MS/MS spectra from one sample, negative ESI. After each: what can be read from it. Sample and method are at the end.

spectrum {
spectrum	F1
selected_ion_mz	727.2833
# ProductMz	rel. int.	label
59.0139	2881	C2H3O2-
71.0138	1240	C3H3O2-
73.0294	2561	C3H5O2-
89.0244	1010	C3H5O3-
101.0244	2170	C4H5O3-
119.0504	460	C8H7O-
147.0816	3379	C10H11O-
163.0402	2571	C9H7O3-
179.0561	410	C6H11O6-
299.1651	910	C19H23O3-
479.2263	490
521.2396	9999	C27H37O10-
}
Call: Ion formula probably C34H47O17-. (p = 0.51). Energy setting: 27.5.

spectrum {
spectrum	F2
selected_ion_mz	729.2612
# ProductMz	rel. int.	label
59.0137	610	C2H3O2-
71.0137	540	C3H3O2-
85.0294	560	C4H5O2-
87.0086	560	C3H3O3-
93.0345	3491	C6H5O-
111.0449	910	C6H7O2-
134.0374	1970	C8H6O2-•
137.0242	400	C7H5O3-
142.0663	650
149.0613	790	C9H9O2-
155.0348	700	C7H7O4-
173.0455	9999	C7H9O5-
178.0273	620
186.0561	570
191.0562	9218	C7H11O6-
193.0506	4130	C10H9O4-
247.0977	790	C14H15O4-
291.0876	540	C15H15O6-
366.1197	850
367.1020	4189
729.2631	5800	C33H45O18- (precursor)
}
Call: Ion formula probably C33H45O18-. (p = 0.64). Energy setting: 27.5.

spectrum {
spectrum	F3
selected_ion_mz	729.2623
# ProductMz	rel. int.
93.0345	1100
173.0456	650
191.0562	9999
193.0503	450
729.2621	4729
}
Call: Ranked ion formulas (unconfirmed): C33H45O18- (100% of fragment height). Under C33H45O18-: fragments: 193.0503 C10H9O4-, 191.0562 C7H11O6-, 173.0456 C7H9O5-, 93.0345 C6H5O-. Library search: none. Energy setting: 27.5.

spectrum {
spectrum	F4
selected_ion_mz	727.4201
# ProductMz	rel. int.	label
78.9590	9999	O3P-
96.9695	670	H2O4P-
152.9958	4528	C3H6O5P-
171.1031	580	C9H15O3-
255.2335	890	C16H31O2-
256.2360	460
267.1966	1420	C16H27O3-
277.2184	830	C18H29O2-
279.2332	3730	C18H31O2-
293.1754	450	C17H25O4-
295.2279	1200	C18H31O3-
}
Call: Ion formula probably C38H64O11P-. (p = 0.74). Energy setting: 27.5.

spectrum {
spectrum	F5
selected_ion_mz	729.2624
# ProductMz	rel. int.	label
85.0295	540	C4H5O2-
93.0346	1529	C6H5O-
111.0451	570	C6H7O2-
134.0372	1080	C8H6O2-•
137.0244	500	C7H5O3-
149.0611	550	C9H9O2-
155.0352	450	C7H7O4-
173.0455	9999	C7H9O5-
178.0267	460
191.0564	820	C7H11O6-
193.0507	2771	C10H9O4-
247.0973	710	C14H15O4-
291.0872	500	C15H15O6-
729.2624	4628	C33H45O18- (precursor)
}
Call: Ion formula probably C33H45O18-. (p = 0.64). Energy setting: 27.5.

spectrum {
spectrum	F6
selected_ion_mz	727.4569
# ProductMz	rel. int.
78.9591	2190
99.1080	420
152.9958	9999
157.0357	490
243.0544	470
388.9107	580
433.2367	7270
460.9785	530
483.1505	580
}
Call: Ranked ion formulas (unconfirmed): C39H68O10P- (69% of fragment height). Top candidate: [M-H]- of C39H69O10P. Under C39H68O10P-: main product ions: 433.2367 C21H38O7P-, 157.0357 C3H9O7-, 152.9958 C3H6O5P-, 78.9591 O3P-. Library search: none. Energy setting: 27.5.

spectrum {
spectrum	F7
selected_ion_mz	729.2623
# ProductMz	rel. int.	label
85.0294	1170	C4H5O2-
93.0345	1490	C6H5O-
111.0451	500	C6H7O2-
134.0374	2130	C8H6O2-•
149.0608	1240	C9H9O2-
155.0347	660	C7H7O4-
173.0455	2800	C7H9O5-
178.0272	1240	C9H6O4-•
191.0563	9999	C7H11O6-
193.0507	6591	C10H9O4-
232.0735	660
247.0973	1420	C14H15O4-
291.0880	700	C15H15O6-
367.1037	1850	C17H19O9-
729.2621	8578	C33H45O18- (precursor)
}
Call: Ion formula probably C33H45O18-. (p = 0.64). Energy setting: 27.5.

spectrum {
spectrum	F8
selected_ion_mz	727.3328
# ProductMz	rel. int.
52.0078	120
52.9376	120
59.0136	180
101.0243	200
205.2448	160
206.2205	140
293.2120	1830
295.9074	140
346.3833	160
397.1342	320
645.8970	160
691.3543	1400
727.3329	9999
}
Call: By mass alone: 101.0243 C4H5O3-, 59.0136 C2H3O2-. No formula scored well. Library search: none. Energy setting: 27.5.

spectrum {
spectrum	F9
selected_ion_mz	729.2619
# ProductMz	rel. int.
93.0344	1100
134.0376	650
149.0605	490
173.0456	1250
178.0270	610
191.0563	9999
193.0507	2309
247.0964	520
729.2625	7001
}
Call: Ranked ion formulas (unconfirmed): C33H45O18- (95% of fragment height); C44H42O8P- (100% of fragment height). Top candidate: [M-H]- of C33H46O18. Under C33H45O18-: fragment formulas: 193.0507 C10H9O4-, 191.0563 C7H11O6-, 173.0456 C7H9O5-, 149.0605 C9H9O2-, 93.0344 C6H5O-. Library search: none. Energy setting: 27.5.

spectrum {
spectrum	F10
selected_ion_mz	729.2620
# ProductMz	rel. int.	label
71.0137	740	C3H3O2-
85.0293	930	C4H5O2-
93.0345	1770	C6H5O-
101.0245	490	C4H5O3-
111.0448	780	C6H7O2-
134.0376	1529	C8H6O2-•
137.0243	540	C7H5O3-
149.0608	1260	C9H9O2-
155.0347	640	C7H7O4-
173.0454	9999	C7H9O5-
178.0268	1360	C9H6O4-•
191.0564	2549	C7H11O6-
193.0507	5659	C10H9O4-
232.0737	620
247.0975	1590	C14H15O4-
291.0873	1000	C15H15O6-
729.2625	8661	C33H45O18- (precursor)
}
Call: Ion formula probably C33H45O18-. (p = 0.64). Energy setting: 27.5.

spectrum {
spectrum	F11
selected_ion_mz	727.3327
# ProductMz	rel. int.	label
59.0137	240	C2H3O2-
89.0244	140	C3H5O3-
96.8667	90
101.0242	150	C4H5O3-
183.1387	490	C11H19O2-
210.2115	110
211.1328	120
269.2118	150	C16H29O3-
293.2129	1120	C18H29O3-
309.2094	140
397.1347	510	C15H25O12-
415.1449	400	C15H27O13-
538.1603	130
644.6086	140
691.3554	1450	C33H55O15- (HCl lost)
727.3317	9999	C33H56ClO15- (precursor)
}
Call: Ion formula probably C33H56ClO15-. (p = 0.51). Energy setting: 27.5.

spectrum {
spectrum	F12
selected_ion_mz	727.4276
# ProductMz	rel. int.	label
59.0139	2829	C2H3O2-
61.9884	240
71.0138	350	C3H3O2-
89.0243	980	C3H5O3-
101.0245	820	C4H5O3-
113.0241	480	C5H5O3-
151.1125	320	C10H15O-
169.1229	2549	C10H17O2-
171.1030	3291	C9H15O3-
269.2491	2320	C17H33O2-
277.2177	5429	C18H29O2-
295.2288	390	C18H31O3-
397.1361	1789	C15H25O12-
410.2049	220
415.1476	290	C15H27O13-
433.6735	240
516.6221	220
599.2068	240
634.5135	240
667.3927	1220
727.4289	9999	C38H63O13- (precursor)
}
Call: C38H63O13-; most likely C38H64O13 as [M-H]-. No structure assigned. (p = 0.73). Energy setting: 27.5.

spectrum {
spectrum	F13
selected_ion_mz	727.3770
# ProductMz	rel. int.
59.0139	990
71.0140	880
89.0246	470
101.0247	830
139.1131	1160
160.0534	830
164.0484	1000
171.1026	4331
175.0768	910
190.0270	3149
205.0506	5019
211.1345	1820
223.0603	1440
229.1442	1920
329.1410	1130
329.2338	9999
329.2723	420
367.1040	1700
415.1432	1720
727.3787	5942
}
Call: By mass alone: 171.1026 C9H15O3-, 139.1131 C9H15O-, 101.0247 C4H5O3-, 71.0140 C3H3O2-, 59.0139 C2H3O2-. No formula scored well. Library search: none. Energy setting: 27.5.

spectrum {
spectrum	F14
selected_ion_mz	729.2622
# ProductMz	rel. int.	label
85.0293	530	C4H5O2-
93.0345	1800	C6H5O-
111.0452	570	C6H7O2-
134.0374	1080	C8H6O2-•
137.0242	440	C7H5O3-
149.0609	690	C9H9O2-
155.0352	460	C7H7O4-
173.0455	9999	C7H9O5-
178.0272	610
191.0562	770	C7H11O6-
193.0507	2600	C10H9O4-
247.0978	840	C14H15O4-
291.0873	420	C15H15O6-
729.2631	4660	C33H45O18- (precursor)
}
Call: Ion formula probably C33H45O18-. (p = 0.64). Energy setting: 27.5.

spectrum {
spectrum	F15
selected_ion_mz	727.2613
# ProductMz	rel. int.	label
59.0138	520	C2H3O2-
71.0138	530	C3H3O2-
89.0245	440	C3H5O3-
101.0245	570	C4H5O3-
116.9284	1889
117.9288	750
118.9266	490
133.0146	400	C4H5O5-
139.1128	490	C9H15O-
149.0242	470	C8H5O3-
164.0477	1629	C9H8O3-•
171.1025	1479	C9H15O3-
175.0764	510	C11H11O2-
179.0714	430	C10H11O3-
190.0273	5161	C10H6O4-•
205.0506	9130	C11H9O4-
211.1339	1210	C12H19O3-
223.0611	1600	C11H11O5-
229.1440	890	C12H21O4-
311.0931	710	C18H15O5-
314.1156	1760	C18H18O5-•
326.1154	1500	C19H18O5-•
329.1401	2380	C19H21O5-
329.2336	4431	C18H33O5-
367.1036	1750	C17H19O9-
415.1464	980	C15H27O13-
727.2604	9999	C37H43O15- (precursor)
}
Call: C37H43O15-; most likely C37H44O15 as [M-H]-. No structure assigned. (p = 0.87). Energy setting: 27.5.
Possible structures for C37H44O15 [M-H]- (probability): COc1cc(C2OCC(Cc3ccc(OC4OC(COC(=O)C=Cc5cc(OC)c(O)c(OC)c5)C(O)C(O)C4O)c(OC)c3)C2CO)ccc1O (in silico), p=0.11; other, p=0.89

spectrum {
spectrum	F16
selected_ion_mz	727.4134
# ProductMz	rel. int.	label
59.0139	3191	C2H3O2-
71.0138	2571	C3H3O2-
85.0294	660	C4H5O2-
87.0089	620	C3H3O3-
89.0244	3300	C3H5O3-
97.0295	600	C5H5O2-
101.0245	2510	C4H5O3-
113.0245	1100	C5H5O3-
119.0348	720	C4H7O4-
125.0246	1050	C6H5O3-
235.0823	890	C9H15O7-
269.2490	9999	C17H33O2-
397.1356	9828	C15H25O12-
415.1472	2270	C15H27O13-
667.3936	5688	C32H59O14- (C2H4O2 lost)
}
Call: Ion formula probably C34H63O16-. (p = 0.58). Energy setting: 27.5.

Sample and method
Species named by the depositors: Coptis chinensis
Mass spectrometer: Q Exactive
Data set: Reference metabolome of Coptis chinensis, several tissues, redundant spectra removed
